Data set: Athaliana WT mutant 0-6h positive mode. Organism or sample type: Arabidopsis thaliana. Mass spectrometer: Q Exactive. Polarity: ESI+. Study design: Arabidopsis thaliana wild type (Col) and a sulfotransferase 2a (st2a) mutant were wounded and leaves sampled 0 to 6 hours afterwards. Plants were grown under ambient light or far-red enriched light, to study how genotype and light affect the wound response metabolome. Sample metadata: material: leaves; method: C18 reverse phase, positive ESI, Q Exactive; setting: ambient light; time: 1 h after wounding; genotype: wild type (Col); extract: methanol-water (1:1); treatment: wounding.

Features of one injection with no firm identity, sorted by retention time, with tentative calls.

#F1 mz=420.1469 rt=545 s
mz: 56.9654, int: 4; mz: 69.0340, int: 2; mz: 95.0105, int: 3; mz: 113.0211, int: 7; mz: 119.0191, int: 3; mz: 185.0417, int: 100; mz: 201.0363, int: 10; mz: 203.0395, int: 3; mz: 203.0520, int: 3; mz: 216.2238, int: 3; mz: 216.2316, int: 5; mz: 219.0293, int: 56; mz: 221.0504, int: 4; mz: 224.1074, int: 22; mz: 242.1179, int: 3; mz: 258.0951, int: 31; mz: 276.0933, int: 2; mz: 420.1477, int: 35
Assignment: Likely 8-methylthiooctylglucosinolate, CSCCCCCCCCC(=NO)SC1OC(CO)C(O)C(O)C1O or a close isomer (C16H31NO6S2, [M+Na]+). Likely class: Organooxygen compounds.
Possible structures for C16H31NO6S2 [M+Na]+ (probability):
- 8-methylthiooctylglucosinolate, CSCCCCCCCCC(=NO)SC1OC(CO)C(O)C(O)C1O 0.35
- none of these 0.65
Fragment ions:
- 420.1477: precursor
- 216.2316: C13H30NO+
- 201.0363: C12H9OS+
- 113.0211: C3H6NaO3+

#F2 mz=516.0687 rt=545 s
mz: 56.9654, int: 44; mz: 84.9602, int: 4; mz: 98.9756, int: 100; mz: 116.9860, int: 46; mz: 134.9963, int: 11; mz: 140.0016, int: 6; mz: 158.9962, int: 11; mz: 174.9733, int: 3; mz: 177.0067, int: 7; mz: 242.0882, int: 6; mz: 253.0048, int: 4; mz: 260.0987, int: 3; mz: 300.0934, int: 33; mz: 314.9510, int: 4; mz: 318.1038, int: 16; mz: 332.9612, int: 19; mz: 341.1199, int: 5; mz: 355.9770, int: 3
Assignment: Likely calcium adduct ion: CaC18H23N3O10Cl+.

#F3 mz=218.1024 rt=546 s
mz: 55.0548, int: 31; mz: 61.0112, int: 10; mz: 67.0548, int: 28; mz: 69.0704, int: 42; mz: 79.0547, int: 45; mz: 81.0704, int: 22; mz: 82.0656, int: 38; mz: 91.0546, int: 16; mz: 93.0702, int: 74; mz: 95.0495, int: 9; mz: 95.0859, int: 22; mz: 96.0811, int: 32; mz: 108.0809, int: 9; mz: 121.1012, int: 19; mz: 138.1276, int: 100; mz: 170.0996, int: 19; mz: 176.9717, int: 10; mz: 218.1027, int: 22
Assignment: Ion C10H20NS2+, likely [M+H]+ of C10H19NS2; structure open.
Fragment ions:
- 218.1027: precursor
- 170.0996: C9H16NS+
- 138.1276: C9H16N+
- 121.1012: C9H13+
- 108.0809: C7H10N+
- 96.0811: C6H10N+
- 95.0859: C7H11+
- 93.0702: C7H9+
- 91.0546: C7H7+
- 82.0656: C5H8N+
- 81.0704: C6H9+
- 79.0547: C6H7+
- 69.0704: C5H9+
- 67.0548: C5H7+
- 61.0112: C2H5S+
- 55.0548: C4H7+

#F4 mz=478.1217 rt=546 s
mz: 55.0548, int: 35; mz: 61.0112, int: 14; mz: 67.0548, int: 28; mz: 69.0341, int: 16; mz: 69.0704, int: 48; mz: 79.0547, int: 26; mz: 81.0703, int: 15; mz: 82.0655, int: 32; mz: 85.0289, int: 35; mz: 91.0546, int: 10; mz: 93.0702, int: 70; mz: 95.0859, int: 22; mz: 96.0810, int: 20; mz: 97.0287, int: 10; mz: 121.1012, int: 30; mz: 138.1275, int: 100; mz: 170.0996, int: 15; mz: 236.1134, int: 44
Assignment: Likely (Methylsulfanyl)octyl glucosinolate, CSCCCCCCCCC(=NOS(=O)(=O)O)SC1OC(CO)C(O)C(O)C1O or a close isomer (C16H31NO9S3, [M+H]+). Likely class: Organooxygen compounds.
Possible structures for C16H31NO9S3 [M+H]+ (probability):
- (Methylsulfanyl)octyl glucosinolate, CSCCCCCCCCC(=NOS(=O)(=O)O)SC1OC(CO)C(O)C(O)C1O 0.27
- none of these 0.73
Fragment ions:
- 170.0996: C9H16NS+
- 138.1275: C9H16N+
- 121.1012: C9H13+
- 97.0287: C5H5O2+
- 96.0810: C6H10N+
- 95.0859: C7H11+
- 93.0702: C7H9+
- 91.0546: C7H7+
- 85.0289: C4H5O2+
- 82.0655: C5H8N+
- 81.0703: C6H9+
- 79.0547: C6H7+
- 69.0704: C5H9+
- 69.0341: C4H5O+
- 67.0548: C5H7+
- 61.0112: C2H5S+
- 55.0548: C4H7+

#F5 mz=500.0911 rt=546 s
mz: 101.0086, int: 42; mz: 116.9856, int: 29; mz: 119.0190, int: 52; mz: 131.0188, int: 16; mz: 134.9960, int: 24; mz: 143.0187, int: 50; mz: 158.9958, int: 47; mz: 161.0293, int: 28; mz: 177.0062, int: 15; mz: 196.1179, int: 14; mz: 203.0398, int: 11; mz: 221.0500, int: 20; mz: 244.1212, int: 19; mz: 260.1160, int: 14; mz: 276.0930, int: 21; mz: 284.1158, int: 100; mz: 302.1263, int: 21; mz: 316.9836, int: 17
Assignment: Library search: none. No formula scored well.

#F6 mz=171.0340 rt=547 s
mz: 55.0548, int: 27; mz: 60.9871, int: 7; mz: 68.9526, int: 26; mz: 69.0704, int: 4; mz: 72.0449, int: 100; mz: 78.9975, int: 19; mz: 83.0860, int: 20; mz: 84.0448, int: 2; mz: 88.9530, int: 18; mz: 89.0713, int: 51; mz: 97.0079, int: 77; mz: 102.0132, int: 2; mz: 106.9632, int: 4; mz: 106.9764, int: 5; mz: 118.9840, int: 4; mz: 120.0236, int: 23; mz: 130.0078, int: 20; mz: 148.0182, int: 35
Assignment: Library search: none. No formula scored well. Fragments with one fitting formula: 55.0548 C4H7+.

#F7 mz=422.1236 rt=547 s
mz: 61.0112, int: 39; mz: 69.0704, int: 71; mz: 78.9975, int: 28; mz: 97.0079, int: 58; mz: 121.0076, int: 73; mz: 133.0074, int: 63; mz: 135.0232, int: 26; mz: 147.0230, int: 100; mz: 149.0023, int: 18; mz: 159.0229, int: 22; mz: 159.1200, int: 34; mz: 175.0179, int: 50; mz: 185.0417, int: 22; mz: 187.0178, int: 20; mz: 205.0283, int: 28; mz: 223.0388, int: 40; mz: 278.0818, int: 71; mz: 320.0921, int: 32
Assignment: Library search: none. No formula scored well. Fragments with one fitting formula: 69.0704 C5H9+.

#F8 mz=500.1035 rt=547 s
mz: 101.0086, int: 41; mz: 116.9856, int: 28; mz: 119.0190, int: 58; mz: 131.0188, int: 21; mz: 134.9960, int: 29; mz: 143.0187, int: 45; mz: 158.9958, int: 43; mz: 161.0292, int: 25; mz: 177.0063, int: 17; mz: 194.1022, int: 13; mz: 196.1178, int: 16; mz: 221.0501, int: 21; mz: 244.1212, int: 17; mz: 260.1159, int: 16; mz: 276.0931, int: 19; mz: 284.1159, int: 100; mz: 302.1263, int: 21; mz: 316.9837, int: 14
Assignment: Likely (Methylsulfanyl)octyl glucosinolate, CSCCCCCCCCC(=NOS(=O)(=O)O)SC1OC(CO)C(O)C(O)C1O or a close isomer (C16H31NO9S3, [M+Na]+). This ion alone may not settle the call.
Fragment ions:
- 316.9837: C8H13O7S3+
- 284.1159: C10H22NO6S+
- 196.1178: C7H18NO5+
- 194.1022: C7H16NO5+
- 158.9958: C2H7O6S+
- 143.0187: C2H7O7+

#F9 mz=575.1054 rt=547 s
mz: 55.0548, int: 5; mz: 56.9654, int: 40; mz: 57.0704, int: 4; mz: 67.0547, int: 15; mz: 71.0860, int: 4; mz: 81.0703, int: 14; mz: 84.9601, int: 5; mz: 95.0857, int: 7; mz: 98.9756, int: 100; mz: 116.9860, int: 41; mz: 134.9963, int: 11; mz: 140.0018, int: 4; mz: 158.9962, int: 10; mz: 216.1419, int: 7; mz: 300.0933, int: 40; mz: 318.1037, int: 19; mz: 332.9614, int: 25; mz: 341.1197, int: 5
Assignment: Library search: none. No formula scored well. Fragments with one fitting formula: 95.0857 C7H11+, 81.0703 C6H9+, 67.0547 C5H7+, 55.0548 C4H7+.

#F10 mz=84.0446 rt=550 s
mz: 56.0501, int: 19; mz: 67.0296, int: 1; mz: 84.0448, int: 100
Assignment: Tentative composition C4H6NO+. This scan alone may not settle the call.
Fragment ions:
- 84.0448: precursor
- 56.0501: C3H6N+

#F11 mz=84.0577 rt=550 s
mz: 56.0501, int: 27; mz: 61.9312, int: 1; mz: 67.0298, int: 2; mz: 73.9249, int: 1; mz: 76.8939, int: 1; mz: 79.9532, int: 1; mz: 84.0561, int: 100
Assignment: Ion C3H6N3+, likely [M+H]+ of C3H5N3; structure open.

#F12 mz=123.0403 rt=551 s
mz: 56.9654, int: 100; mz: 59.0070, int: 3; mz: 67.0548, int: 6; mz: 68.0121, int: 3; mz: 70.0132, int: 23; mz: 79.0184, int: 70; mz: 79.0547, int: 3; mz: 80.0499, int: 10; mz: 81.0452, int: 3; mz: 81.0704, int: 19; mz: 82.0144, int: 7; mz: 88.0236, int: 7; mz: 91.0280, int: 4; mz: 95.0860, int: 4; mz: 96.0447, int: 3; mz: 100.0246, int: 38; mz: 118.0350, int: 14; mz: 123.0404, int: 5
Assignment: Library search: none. No formula scored well. Fragments with one fitting formula: 67.0548 C5H7+.

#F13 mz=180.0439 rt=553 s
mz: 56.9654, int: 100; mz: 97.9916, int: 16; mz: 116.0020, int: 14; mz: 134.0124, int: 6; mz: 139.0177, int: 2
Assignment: Likely calcium adduct ion: CaC6H10N3O+.

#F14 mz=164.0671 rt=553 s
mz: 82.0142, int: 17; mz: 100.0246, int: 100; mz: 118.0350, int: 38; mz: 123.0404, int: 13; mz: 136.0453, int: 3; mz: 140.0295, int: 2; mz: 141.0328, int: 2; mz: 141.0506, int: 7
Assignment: Likely magnesium adduct ion: MgC6H10N3O+.

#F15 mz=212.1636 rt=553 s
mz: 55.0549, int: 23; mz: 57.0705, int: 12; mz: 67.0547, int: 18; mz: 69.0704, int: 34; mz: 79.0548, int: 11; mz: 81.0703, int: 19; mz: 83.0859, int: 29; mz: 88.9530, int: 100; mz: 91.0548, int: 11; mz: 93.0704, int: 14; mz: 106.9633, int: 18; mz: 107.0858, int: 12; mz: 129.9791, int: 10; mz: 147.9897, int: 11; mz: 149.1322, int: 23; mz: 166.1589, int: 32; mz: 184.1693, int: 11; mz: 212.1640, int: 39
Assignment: Composition C12H22NO2+; not identified further.
Fragment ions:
- 212.1640: precursor
- 184.1693: C11H22NO+
- 166.1589: C11H20N+
- 149.1322: C11H17+
- 107.0858: C8H11+
- 93.0704: C7H9+
- 91.0548: C7H7+
- 83.0859: C6H11+
- 81.0703: C6H9+
- 79.0548: C6H7+
- 69.0704: C5H9+
- 67.0547: C5H7+
- 57.0705: C4H9+
- 55.0549: C4H7+

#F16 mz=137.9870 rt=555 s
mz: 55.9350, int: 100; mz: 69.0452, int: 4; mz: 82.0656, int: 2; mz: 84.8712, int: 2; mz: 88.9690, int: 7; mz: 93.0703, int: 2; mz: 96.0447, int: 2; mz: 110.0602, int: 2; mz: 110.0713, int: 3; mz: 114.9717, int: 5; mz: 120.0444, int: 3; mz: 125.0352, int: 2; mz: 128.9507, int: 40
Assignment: Reads as inorganic or metal-containing ion.

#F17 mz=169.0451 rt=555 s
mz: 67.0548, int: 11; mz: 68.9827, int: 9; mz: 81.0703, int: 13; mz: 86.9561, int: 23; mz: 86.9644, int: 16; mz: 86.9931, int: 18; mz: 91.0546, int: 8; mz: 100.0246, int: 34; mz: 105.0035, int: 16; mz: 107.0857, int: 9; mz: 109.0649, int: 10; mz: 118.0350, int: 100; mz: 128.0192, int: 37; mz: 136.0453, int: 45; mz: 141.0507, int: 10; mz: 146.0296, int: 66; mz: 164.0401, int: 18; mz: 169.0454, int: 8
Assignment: Likely magnesium adduct ion: MgC5H9N2O3+. This scan alone may not settle the call.

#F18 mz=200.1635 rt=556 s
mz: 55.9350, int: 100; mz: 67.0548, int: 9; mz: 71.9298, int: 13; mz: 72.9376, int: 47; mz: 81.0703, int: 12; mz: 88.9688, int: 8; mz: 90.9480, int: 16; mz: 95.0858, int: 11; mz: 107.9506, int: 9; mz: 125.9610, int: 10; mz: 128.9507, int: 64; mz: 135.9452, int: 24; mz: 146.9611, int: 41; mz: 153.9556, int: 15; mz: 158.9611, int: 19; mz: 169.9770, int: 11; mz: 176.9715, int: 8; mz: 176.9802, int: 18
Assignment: Tentative composition C11H22NO2+. The call may need more than this one scan. Much of the strong signal is not assigned to this ion.

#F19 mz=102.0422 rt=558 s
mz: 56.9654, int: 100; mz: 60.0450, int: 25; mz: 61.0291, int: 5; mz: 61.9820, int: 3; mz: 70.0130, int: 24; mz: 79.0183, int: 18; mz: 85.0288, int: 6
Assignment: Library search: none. No formula scored well. Fragments with one fitting formula: 60.0450 C2H6NO+.

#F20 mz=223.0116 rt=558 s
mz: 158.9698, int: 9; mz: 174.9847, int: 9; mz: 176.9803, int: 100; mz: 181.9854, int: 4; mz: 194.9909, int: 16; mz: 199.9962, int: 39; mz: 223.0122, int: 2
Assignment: Reads as metal adduct ion.

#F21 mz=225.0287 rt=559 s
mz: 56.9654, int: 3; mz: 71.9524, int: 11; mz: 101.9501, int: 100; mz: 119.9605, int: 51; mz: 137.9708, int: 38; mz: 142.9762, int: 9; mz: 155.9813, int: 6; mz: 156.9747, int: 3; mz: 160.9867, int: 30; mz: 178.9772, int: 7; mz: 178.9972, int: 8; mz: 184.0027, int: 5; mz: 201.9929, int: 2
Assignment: Reads as inorganic or metal-containing ion.

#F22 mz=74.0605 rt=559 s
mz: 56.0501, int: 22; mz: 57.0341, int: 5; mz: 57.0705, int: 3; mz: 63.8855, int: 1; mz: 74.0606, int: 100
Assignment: Tentative composition C3H8NO+.
Possible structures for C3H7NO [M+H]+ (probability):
- 2-aminoprop-2-en-1-ol, C=C(N)CO 0.15
- N-Methylacetamide, CNC(C)=O 0.11
- Propanamide, CCC(N)=O 0.09
- 3-aminoprop-2-en-1-ol, NC=CCO 0.08
- Aminoacetone, CC(=O)CN 0.07
- none of these 0.50
Fragment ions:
- 74.0606: precursor
- 57.0341: C3H5O+
- 56.0501: C3H6N+

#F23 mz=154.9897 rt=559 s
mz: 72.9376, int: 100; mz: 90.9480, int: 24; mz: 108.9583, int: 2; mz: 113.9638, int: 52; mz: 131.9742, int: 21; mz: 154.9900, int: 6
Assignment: Reads as inorganic or metal-containing ion.

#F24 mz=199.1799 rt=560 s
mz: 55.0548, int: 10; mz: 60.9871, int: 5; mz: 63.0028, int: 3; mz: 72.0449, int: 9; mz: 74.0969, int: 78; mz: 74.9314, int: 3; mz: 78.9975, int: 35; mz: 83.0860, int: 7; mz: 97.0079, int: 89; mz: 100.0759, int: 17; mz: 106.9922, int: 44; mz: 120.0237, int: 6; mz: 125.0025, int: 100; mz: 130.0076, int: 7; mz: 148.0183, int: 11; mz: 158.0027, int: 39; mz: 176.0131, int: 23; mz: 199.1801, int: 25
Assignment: Ion C11H23N2O+, likely [M+H]+ of C11H22N2O; structure open. Much of the strong signal is not assigned to this ion.

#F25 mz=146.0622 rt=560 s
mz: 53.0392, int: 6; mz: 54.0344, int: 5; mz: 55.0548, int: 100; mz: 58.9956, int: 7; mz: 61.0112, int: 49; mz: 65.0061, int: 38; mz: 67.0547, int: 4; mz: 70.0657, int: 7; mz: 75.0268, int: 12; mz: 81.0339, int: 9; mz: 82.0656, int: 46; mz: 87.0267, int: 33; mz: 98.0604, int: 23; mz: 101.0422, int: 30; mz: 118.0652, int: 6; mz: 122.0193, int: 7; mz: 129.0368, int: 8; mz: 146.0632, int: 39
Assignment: Ion C6H12NOS+, likely [M+H]+ of C6H11NOS; structure open.
Fragment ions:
- 146.0632: precursor
- 129.0368: C6H9OS+
- 101.0422: C5H9S+
- 98.0604: C5H8NO+
- 87.0267: C4H7S+
- 82.0656: C5H8N+
- 81.0339: C5H5O+
- 75.0268: C3H7S+
- 70.0657: C4H8N+
- 65.0061: CH5OS+
- 61.0112: C2H5S+
- 58.9956: C2H3S+
- 55.0548: C4H7+
- 54.0344: C3H4N+
- 53.0392: C4H5+
